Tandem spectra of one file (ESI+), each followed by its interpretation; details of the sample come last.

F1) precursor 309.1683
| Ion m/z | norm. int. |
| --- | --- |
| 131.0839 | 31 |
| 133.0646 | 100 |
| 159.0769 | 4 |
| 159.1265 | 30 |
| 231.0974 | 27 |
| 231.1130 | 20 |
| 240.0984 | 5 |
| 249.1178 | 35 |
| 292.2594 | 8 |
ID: Tentative composition C17H25O5+. This scan alone may not settle the call. tR 1.4 min.

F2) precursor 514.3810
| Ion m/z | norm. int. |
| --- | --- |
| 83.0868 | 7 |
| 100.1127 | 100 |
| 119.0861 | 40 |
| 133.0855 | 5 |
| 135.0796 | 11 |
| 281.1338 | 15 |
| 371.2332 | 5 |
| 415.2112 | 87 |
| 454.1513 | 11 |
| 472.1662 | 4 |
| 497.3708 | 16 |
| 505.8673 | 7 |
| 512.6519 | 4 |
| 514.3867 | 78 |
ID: Small ions: 119.0861 C9H11+, 100.1127 C6H14N+. No confident formula. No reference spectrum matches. tR 0.9 min.

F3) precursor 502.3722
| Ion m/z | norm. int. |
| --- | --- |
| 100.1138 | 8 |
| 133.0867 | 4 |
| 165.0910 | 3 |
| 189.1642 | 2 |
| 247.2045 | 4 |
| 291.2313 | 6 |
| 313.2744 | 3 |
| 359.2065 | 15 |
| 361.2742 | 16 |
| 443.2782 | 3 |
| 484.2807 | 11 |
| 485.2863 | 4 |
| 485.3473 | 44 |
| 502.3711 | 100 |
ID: Precursor loses NH3 to 485.3473. Small ions: 133.0867 C6H13O3+. No confident formula. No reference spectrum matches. tR 1.5 min.

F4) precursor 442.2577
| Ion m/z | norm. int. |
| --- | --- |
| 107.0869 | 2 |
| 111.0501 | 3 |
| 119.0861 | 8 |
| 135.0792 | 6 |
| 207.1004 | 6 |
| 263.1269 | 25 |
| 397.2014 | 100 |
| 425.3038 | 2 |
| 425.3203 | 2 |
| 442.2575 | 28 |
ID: Tentative composition C26H36NO5+. (p = 0.56). tR 1.3 min.
Peak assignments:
- 119.0861 C9H11+
- 263.1269 C15H19O4+
- 397.2014 C24H29O5+ (loss of C2H7N)
- 442.2575 precursor

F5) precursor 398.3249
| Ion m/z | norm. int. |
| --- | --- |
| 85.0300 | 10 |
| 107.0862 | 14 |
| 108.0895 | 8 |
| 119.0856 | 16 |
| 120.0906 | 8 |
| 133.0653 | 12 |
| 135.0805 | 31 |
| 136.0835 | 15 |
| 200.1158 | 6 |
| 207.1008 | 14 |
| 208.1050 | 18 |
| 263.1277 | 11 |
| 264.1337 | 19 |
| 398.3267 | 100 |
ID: Tentative composition C23H44NO4+. tR 1.2 min.

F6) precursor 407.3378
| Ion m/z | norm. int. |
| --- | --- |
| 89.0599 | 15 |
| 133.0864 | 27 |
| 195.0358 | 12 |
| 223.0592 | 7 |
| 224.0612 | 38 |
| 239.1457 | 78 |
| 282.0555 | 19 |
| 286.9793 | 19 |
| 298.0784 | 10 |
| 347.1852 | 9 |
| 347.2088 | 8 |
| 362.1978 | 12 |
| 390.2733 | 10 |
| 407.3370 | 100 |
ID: Ion formula C22H47O6+; adduct and structure open. This scan alone may not settle the call. tR 1.8 min.

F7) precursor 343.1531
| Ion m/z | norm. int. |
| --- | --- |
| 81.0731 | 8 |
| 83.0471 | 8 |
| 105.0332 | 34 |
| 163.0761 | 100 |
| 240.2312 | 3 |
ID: [M+H]+ of C20H22O5; a weak lead is Di(propylene glycol) dibenzoate, CC(COCC(C)OC(=O)c1ccccc1)OC(=O)c1ccccc1 or something close to it. (p = 0.68). tR 1.1 min.
Ranked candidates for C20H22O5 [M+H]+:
- Di(propylene glycol) dibenzoate, CC(COCC(C)OC(=O)c1ccccc1)OC(=O)c1ccccc1: 0.27
- 3-(3-benzoyloxypropoxy)propyl benzoate, O=C(OCCCOCCCOC(=O)c1ccccc1)c1ccccc1: 0.17
- 2-(2-benzoyloxypropoxy)propyl benzoate, CC(COC(=O)c1ccccc1)OCC(C)OC(=O)c1ccccc1: 0.07
- 2-(1-benzoyloxypropan-2-yloxy)propyl benzoate, CC(COC(=O)c1ccccc1)OC(C)COC(=O)c1ccccc1: 0.05
- something else: 0.44
Peak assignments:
- 105.0332 C7H5O+
- 163.0761 C10H11O2+

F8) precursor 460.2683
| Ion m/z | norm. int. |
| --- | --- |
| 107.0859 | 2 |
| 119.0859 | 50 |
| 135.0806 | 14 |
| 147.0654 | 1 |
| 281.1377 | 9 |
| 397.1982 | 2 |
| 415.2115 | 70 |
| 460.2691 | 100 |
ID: Tentative composition C26H38NO6+. (p = 0.59). tR 0.6 min.
Peak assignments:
- 119.0859 C9H11+
- 135.0806 C9H11O+
- 281.1377 C15H21O5+
- 415.2115 C24H31O6+ (loss of C2H7N)
- 460.2691 precursor

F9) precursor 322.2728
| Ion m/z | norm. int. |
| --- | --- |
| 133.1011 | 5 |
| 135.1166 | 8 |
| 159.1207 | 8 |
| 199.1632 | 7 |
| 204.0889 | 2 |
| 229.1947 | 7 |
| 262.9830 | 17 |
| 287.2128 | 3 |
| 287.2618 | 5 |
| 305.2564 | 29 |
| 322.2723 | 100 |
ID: Small ions: 135.1166 C10H15+, 133.1011 C10H13+. No confident formula. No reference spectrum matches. tR 1.9 min.

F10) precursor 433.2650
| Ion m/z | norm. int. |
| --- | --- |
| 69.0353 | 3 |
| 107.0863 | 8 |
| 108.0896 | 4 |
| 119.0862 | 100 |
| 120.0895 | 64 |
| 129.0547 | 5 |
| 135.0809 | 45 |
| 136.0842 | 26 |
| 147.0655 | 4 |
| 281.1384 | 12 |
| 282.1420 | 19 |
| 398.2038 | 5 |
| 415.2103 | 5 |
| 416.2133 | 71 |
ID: Small ions: 135.0809 C9H11O+, 119.0862 C9H11+, 107.0863 C8H11+. No confident formula. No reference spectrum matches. tR 0.7 min.

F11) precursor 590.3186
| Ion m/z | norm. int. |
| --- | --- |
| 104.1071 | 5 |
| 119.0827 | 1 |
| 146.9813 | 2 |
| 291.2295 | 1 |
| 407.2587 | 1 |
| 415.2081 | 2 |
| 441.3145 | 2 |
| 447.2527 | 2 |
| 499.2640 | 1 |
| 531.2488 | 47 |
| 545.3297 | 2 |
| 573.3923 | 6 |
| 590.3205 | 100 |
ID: Likely the lipid LPC 22:6 (C30H50NO7P, [M+Na]+). (p = 0.73). tR 1.3 min.
Peak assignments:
- 104.1071 C5H14NO+
- 531.2488 C27H41NaO7P+ (loss of C3H9N)
- 590.3205 precursor

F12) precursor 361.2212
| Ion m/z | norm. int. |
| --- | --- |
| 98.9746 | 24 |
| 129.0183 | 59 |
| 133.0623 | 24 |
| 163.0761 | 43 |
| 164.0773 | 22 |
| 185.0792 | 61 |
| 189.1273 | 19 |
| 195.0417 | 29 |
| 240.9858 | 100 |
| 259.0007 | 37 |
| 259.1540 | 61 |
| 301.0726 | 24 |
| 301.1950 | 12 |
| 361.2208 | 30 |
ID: Ion formula C18H33O7+; adduct and structure open. tR 1.6 min.

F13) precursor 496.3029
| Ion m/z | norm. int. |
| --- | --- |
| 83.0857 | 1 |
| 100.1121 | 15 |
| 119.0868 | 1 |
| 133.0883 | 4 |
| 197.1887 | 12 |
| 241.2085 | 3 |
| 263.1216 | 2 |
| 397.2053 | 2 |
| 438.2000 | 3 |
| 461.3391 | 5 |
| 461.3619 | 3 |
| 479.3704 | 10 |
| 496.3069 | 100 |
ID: Small ions: 100.1121 C6H14N+, 83.0857 C6H11+. No confident formula. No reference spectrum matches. tR 1.0 min.

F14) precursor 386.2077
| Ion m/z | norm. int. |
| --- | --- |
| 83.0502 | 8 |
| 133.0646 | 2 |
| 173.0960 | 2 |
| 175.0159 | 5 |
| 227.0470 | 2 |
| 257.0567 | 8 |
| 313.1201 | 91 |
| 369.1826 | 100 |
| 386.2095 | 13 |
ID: Tentative composition C19H33NO5P+. (p = 0.57). tR 0.9 min.
Peak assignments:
- 83.0502 C5H7O+
- 175.0159 C6H8O4P+
- 257.0567 C11H14O5P+
- 313.1201 C15H22O5P+ (loss of C4H11N)
- 369.1826 C19H30O5P+ (loss of NH3)
- 386.2095 precursor

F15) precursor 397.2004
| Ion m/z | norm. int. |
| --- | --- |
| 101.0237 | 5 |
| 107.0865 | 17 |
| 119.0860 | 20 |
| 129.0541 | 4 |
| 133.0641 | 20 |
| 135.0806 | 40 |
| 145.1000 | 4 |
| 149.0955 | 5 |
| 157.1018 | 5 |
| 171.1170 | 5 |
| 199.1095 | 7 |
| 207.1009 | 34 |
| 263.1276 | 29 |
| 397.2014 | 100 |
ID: Tentative composition C24H29O5+. (p = 0.58). tR 1.2 min.
Ranked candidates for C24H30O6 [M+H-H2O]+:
- Dimethyldibenzylidene sorbitol, Cc1ccc(C2OC3COC(c4ccc(C)c(C)c4)OC3C(C(O)CO)O2)cc1C: 0.10
- Cc1cc(C)cc(C2OC3COC(c4cc(C)cc(C)c4)OC3C(C(O)CO)O2)c1: 0.03
- something else: 0.87
Peak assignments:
- 101.0237 C4H5O3+
- 107.0865 C8H11+
- 119.0860 C9H11+
- 129.0541 C6H9O3+
- 133.0641 C9H9O+
- 135.0806 C9H11O+
- 149.0955 C10H13O+
- 157.1018 C12H13+
- 171.1170 C13H15+
- 207.1009 C12H15O3+
- 263.1276 C15H19O4+
- 397.2014 precursor

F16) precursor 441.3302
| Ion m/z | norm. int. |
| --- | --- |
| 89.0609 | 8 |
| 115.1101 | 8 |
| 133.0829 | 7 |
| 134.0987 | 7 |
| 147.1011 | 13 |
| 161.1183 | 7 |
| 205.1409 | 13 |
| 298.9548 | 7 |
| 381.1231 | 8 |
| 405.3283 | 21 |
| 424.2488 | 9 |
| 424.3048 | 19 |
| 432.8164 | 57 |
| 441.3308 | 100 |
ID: Precursor loses NH3 to 424.3048. Small ions: 161.1183 C8H17O3+. No confident formula. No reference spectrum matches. tR 0.9 min.

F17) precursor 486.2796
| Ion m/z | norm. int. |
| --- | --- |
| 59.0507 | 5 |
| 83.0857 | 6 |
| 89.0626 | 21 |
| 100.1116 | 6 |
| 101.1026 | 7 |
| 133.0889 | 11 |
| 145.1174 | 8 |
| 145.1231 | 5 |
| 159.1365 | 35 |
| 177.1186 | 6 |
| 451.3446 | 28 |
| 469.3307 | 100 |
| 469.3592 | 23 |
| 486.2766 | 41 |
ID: Small ions: 145.1231 C8H17O2+, 100.1116 C6H14N+, 83.0857 C6H11+. No confident formula. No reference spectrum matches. tR 0.6 min.

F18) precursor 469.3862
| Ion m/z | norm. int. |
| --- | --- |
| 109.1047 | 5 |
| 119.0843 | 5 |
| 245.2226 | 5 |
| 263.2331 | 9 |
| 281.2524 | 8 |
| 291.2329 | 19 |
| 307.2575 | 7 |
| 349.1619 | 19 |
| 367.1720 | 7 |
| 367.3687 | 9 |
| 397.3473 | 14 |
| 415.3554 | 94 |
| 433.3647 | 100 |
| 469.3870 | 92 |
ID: Precursor loses 2 H2O to 433.3647, 3 H2O to 415.3554. No confident formula. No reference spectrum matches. tR 1.5 min.

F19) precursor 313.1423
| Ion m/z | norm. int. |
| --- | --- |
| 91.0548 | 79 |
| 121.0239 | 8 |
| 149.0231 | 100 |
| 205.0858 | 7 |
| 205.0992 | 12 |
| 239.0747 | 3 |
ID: [M+H]+ of C19H20O4; probably Benzyl butyl phthalate, CCCCOC(=O)c1ccccc1C(=O)OCc1ccccc1 or a near isomer. (p = 0.81). tR 1.1 min.
Ranked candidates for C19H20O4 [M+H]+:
- Benzyl butyl phthalate, CCCCOC(=O)c1ccccc1C(=O)OCc1ccccc1: 0.47
- something else: 0.53
Peak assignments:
- 91.0548 C7H7+
- 149.0231 C8H5O3+
- 205.0858 C12H13O3+

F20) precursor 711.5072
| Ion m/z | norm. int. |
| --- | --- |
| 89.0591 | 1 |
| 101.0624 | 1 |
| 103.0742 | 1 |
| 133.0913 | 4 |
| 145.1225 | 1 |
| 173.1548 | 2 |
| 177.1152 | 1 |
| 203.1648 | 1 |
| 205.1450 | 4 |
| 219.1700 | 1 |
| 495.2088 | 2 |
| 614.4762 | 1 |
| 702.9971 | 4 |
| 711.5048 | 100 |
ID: Small ions: 173.1548 C10H21O2+, 89.0591 C4H9O2+. Possible markers: 89.0591 (polyethylene glycol unit). No confident formula. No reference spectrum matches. tR 1.0 min.

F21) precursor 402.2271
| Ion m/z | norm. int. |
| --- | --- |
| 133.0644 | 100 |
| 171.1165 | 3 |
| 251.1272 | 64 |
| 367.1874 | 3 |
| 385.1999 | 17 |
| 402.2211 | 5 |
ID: Tentative composition C23H32NO5+. (p = 0.67). tR 1.0 min.
Peak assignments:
- 133.0644 C9H9O+
- 251.1272 C14H19O4+
- 385.1999 C23H29O5+ (loss of NH3)

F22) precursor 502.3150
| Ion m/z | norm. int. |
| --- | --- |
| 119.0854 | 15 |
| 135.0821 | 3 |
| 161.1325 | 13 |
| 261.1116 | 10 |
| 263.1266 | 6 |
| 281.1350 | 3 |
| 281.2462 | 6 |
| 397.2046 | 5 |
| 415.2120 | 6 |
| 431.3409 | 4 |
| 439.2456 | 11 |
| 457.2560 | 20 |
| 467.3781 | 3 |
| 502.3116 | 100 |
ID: Small ions: 161.1325 C12H17+, 119.0854 C9H11+. No confident formula. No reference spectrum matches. tR 1.0 min.

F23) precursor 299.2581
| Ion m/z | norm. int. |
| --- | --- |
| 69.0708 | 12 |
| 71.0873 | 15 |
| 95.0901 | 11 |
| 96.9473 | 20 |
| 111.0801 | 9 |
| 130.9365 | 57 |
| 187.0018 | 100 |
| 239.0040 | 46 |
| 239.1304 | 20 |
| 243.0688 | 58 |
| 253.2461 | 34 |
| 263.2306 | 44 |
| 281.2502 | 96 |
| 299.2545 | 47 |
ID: Tentative composition C18H35O3+. Some main peaks are unassigned, so the spectrum may be mixed. tR 1.0 min.

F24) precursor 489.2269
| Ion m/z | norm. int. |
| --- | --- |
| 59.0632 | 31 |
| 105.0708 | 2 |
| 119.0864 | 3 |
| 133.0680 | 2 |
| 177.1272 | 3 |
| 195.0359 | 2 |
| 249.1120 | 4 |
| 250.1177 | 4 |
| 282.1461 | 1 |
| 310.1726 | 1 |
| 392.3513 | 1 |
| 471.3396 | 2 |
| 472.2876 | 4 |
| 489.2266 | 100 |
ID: Small ions: 119.0864 C9H11+, 105.0708 C8H9+. No confident formula. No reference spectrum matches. tR 1.5 min.

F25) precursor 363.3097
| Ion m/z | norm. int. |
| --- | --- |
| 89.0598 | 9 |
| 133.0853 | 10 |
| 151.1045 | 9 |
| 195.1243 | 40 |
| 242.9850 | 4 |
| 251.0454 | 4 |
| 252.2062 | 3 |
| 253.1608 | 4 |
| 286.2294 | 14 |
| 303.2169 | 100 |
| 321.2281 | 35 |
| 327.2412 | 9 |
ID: Tentative composition C20H43O5+. This scan alone may not settle the call. tR 1.9 min.

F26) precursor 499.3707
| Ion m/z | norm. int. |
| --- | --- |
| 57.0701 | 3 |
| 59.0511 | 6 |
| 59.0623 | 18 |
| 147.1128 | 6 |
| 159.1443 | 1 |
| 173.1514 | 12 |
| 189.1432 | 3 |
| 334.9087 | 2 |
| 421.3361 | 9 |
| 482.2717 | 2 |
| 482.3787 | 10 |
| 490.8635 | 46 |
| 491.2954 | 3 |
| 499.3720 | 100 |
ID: Small ions: 147.1128 C6H15N2O2+, 57.0701 C4H9+. No confident formula. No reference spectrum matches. tR 1.2 min.

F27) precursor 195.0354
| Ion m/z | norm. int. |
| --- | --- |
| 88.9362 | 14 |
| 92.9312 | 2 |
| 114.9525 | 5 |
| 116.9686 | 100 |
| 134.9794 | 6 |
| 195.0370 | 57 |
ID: Likely inorganic or metal-containing ion. (p = 0.80). tR 1.4 min.

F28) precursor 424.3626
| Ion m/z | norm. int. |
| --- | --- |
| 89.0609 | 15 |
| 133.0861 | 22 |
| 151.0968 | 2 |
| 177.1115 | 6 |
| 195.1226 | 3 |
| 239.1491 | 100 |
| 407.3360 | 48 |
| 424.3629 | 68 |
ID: [M+NH4]+ of C22H46O6; probably Laureth-5, CCCCCCCCCCCCOCCOCCOCCOCCOCCO or a near isomer. (p = 0.78). tR 1.8 min.
Ranked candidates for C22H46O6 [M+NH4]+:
- Laureth-5, CCCCCCCCCCCCOCCOCCOCCOCCOCCO: 0.78
- CCCCCCCCCCC(C)OCCOCCOCCOCCOCCO: 0.04
- something else: 0.18
Peak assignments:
- 239.1491 C10H23O6+
- 407.3360 C22H47O6+ (loss of NH3)
- 424.3629 precursor

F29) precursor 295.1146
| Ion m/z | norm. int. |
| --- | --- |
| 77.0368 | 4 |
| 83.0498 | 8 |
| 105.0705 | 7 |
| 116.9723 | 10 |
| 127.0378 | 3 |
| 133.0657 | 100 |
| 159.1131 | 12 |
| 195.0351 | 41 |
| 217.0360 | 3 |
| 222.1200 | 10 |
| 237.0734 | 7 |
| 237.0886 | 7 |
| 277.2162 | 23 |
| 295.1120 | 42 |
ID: Small ions: 159.1131 C7H15N2O2+, 105.0705 C8H9+, 83.0498 C5H7O+. No confident formula. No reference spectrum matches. tR 0.7 min.

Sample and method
Method: positive mode
Run type: pooled QC
Dataset: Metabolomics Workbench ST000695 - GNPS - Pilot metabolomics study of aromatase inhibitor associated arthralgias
